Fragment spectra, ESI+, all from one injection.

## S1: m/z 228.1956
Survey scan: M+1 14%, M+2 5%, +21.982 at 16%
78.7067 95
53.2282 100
Composition C13H26NO2+; not identified further. This scan alone may not settle the call. Much of the strong signal is not assigned to this ion. RT = 750 s Energy setting: 50.

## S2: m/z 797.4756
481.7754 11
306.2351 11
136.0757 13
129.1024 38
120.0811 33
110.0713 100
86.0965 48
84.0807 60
Low-mass fragments fit 136.0757 C8H10NO+, 129.1024 C6H13N2O+, 120.0811 C8H10N+, 110.0713 C5H8N3+, 86.0965 C5H12N+, 84.0807 C5H10N+. Possible markers: 120.0811 (phenylalanine immonium), 110.0713 (histidine immonium), 86.0965 (leucine or isoleucine immonium). RT = 750 s Energy setting: 50.

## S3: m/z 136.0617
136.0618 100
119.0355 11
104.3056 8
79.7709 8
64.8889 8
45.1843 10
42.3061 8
Composition C5H6N5+; not identified further. This scan alone may not settle the call. RT = 750 s Energy setting: 50.

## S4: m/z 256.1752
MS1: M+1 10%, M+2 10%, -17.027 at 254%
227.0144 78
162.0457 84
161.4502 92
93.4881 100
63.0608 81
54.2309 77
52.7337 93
Composition C10H26NO6+; not identified further. This ion alone may not settle the call. Much of the strong signal is not assigned to this ion. RT = 751 s Energy setting: 50.

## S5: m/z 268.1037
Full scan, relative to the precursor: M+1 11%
250.6579 16
177.4603 18
136.0618 100 C5H6N5+
81.6489 20
78.0093 20 C3N3+
76.7452 17
Composition C10H14N5O4+; not identified further. This scan alone may not settle the call. RT = 751 s Energy setting: 50.
Candidates for C10H13N5O4 [M+H]+, with the chance of each: 2-(hydroxymethyl)-5-(2-imino-1H-purin-9-yl)oxolane-3,4-diol, N=c1nc2c(c[nH]1)ncn2C1OC(CO)C(O)C1O 14%; Adenosine, Nc1ncnc2c1ncn2C1OC(CO)C(O)C1O 4%; 2-(6-aminopurin-9-yl)oxane-3,4,5-triol, Nc1ncnc2c1ncn2C1OCC(O)C(O)C1O 4%; none of these 78%

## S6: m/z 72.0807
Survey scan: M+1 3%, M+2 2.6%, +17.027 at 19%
72.0807 100 precursor
55.0543 26 C4H7+ (NH3 lost)
49.4472 6
46.9419 6
44.0495 14 C2H6N+ (C2H4 lost)
42.8077 6
Likely formula C4H9N ([M+H]+, ion C4H10N+). RT = 751 s Energy setting: 50.
Candidates for C4H9N [M+H]+, with the chance of each: Pyrrolidine, C1CCNC1 18%; none of these 82%

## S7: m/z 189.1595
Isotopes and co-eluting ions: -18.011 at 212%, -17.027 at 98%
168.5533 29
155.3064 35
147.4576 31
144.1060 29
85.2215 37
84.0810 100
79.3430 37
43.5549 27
Composition C9H21N2O2+; not identified further. Much of the strong signal is not assigned to this ion. RT = 752 s Energy setting: 50.

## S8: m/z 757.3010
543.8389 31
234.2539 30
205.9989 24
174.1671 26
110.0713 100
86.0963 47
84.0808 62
Ranked ion formulas (unconfirmed): C23H51F2N4O21+, score 0.99. Under C23H51F2N4O21+: fragments: 110.0713 C5H8N3+, 86.0963 C5H12N+, 84.0808 C5H10N+. The spectrum may be mixed. RT = 752 s Energy setting: 50.

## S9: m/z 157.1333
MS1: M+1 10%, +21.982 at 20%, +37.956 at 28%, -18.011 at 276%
114.0917 72 C6H12NO+ (C2H5N lost)
113.1073 100 C6H13N2+ (C2H4O lost)
95.2568 74
Likely formula C8H16N2O ([M+H]+, ion C8H17N2O+). RT = 752 s Energy setting: 50.

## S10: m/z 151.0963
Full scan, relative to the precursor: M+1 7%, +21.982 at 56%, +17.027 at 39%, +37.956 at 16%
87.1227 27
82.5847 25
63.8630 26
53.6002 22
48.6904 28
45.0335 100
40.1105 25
Composition C6H15O4+; not identified further. This scan alone may not settle the call. Much of the strong signal is not assigned to this ion. RT = 752 s Energy setting: 50.

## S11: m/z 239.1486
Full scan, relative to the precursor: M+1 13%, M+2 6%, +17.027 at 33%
89.0597 100 C4H9O2+
53.3728 29
[M+H]+ of C10H22O6; best candidate, uncertain: pentaethylene glycol, OCCOCCOCCOCCOCCO. This scan alone may not settle the call. RT = 752 s Energy setting: 50.
Candidates for C10H22O6 [M+H]+, with the chance of each: pentaethylene glycol, OCCOCCOCCOCCOCCO 55%; none of these 45%

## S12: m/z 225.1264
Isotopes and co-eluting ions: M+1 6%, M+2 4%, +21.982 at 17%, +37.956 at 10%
225.1276 58 precursor
168.0696 49 C5H14NO3S+ (C3H7N lost)
81.4726 15
58.0651 100 C3H8N+
Composition C8H21N2O3S+; not identified further. RT = 752 s Energy setting: 50.
Candidates for C8H21N2O3S [M]+, with the chance of each: 3-aminopropyl-dimethyl-(3-sulfopropyl)azanium, C[N+](C)(CCCN)CCCS(=O)(=O)O 30%; none of these 70%

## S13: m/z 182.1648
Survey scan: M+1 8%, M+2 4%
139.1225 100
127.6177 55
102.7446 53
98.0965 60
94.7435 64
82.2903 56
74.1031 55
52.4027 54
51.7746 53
Likely formula C10H19N3 ([M+H]+, ion C10H20N3+). Much of the strong signal is not assigned to this ion. RT = 753 s Energy setting: 50.

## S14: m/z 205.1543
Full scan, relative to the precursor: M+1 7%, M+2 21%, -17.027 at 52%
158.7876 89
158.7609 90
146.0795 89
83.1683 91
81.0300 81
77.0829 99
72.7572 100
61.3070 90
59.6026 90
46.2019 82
Composition C9H21N2O3+; not identified further. This scan alone may not settle the call. Much of the strong signal is not assigned to this ion. RT = 753 s Energy setting: 50.

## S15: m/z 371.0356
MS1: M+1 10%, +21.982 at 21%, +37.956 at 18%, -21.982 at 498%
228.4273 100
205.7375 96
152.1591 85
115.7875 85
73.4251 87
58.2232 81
Composition C10H13N4NaO8P+; not identified further. This scan alone may not settle the call. Much of the strong signal is not assigned to this ion. RT = 753 s Energy setting: 50.

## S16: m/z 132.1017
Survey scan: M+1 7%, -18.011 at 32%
86.0963 100 C5H12N+ (CH2O2 lost)
86.0603 5 C4H8NO+ (C2H6O lost)
69.0701 9 C5H9+ (CH5NO2 lost)
44.0495 13 C2H6N+ (C4H8O2 lost)
42.9564 4
Likely Leucine, CC(C)CC(N)C(=O)O or a close isomer (C6H13NO2, [M+H]+). RT = 753 s Energy setting: 50.
Candidates for C6H13NO2 [M+H]+, with the chance of each: Leucine, CC(C)CC(N)C(=O)O 82%; none of these 18%

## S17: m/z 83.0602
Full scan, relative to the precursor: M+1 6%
83.0603 30 precursor
76.3793 3
58.8884 3
49.3389 3
47.8767 3
42.0338 100 C2H4N+ (C2H3N lost)
Composition C4H7N2+; not identified further. This scan alone may not settle the call. RT = 753 s Energy setting: 50.

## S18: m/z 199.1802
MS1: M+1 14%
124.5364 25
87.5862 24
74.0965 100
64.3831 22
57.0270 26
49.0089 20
Likely formula C11H22N2O ([M+H]+, ion C11H23N2O+). Much of the strong signal is not assigned to this ion. RT = 753 s Energy setting: 50.

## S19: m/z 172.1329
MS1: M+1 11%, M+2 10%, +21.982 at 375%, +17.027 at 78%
123.4534 43
122.5624 45
114.5617 46
109.1014 100 C8H13+ (CH5NO2 lost)
67.0543 80 C5H7+
51.7178 46
Composition C9H18NO2+; not identified further. RT = 753 s Energy setting: 50.

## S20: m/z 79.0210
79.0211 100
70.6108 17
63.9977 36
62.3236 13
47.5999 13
Composition C2H7OS+; not identified further. This scan alone may not settle the call. RT = 754 s Energy setting: 50.

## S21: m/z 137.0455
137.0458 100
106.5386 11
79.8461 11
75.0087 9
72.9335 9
Composition C5H5N4O+; not identified further. This scan alone may not settle the call. RT = 754 s Energy setting: 50.

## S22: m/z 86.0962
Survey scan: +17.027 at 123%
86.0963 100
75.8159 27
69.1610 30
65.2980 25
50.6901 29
Composition C5H12N+; not identified further. This scan alone may not settle the call. Much of the strong signal is not assigned to this ion. RT = 754 s Energy setting: 50.

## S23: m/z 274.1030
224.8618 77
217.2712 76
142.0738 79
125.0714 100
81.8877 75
Ion formula probably C10H16N3O6+. This scan alone may not settle the call. Much of the strong signal is not assigned to this ion. RT = 754 s Energy setting: 50.

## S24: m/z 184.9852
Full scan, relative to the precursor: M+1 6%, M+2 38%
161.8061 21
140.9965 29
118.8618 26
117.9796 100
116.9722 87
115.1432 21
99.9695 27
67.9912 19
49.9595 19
Reads as inorganic or metal-containing ion. RT = 755 s Energy setting: 50.

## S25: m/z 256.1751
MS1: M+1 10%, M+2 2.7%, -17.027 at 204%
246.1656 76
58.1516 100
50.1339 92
Composition C10H26NO6+; not identified further. This ion alone may not settle the call. Much of the strong signal is not assigned to this ion. RT = 755 s Energy setting: 50.

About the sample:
Species: Homo sapiens (uninfected)
Acquired on: Thermo Orbitrap Exploris 240
Health: uninfected
Material: red blood cells
Dose: 41 µM
Time: 12 h
This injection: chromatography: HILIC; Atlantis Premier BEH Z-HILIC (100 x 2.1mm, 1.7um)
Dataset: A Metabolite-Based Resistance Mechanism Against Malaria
